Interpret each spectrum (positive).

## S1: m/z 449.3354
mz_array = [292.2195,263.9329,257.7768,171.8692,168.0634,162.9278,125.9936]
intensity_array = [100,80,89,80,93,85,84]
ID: Ion formula probably C26H45N2O4+. A better scan would help confirm this. RT 33.8 min.

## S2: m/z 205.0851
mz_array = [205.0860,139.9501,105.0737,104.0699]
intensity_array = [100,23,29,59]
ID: Ion formula probably C12H13O3+. A better scan would help confirm this. RT 33.8 min.

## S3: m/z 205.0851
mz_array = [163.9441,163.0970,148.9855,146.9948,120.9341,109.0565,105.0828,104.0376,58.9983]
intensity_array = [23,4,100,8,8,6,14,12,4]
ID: Ion formula C12H13O3+; adduct and structure open. Possibly formed in the source. Much of the strong signal is not assigned to this ion. RT 33.8 min.

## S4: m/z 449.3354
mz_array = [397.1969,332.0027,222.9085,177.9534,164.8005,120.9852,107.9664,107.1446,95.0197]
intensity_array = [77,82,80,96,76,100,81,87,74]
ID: Ion formula probably C26H45N2O4+. A better scan would help confirm this. RT 34.0 min.

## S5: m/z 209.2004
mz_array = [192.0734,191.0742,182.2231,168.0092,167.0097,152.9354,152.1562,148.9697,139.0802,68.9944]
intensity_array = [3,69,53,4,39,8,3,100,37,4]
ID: Reads as siloxane background ion. A better scan would help confirm this. Confidence 0.93. RT 34.0 min.

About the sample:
Organism: Homo sapiens
MS platform: LTQ Velos ETD
Material: blood plasma
Method: LC-MS/MS lipidomics, positive mode
Clinical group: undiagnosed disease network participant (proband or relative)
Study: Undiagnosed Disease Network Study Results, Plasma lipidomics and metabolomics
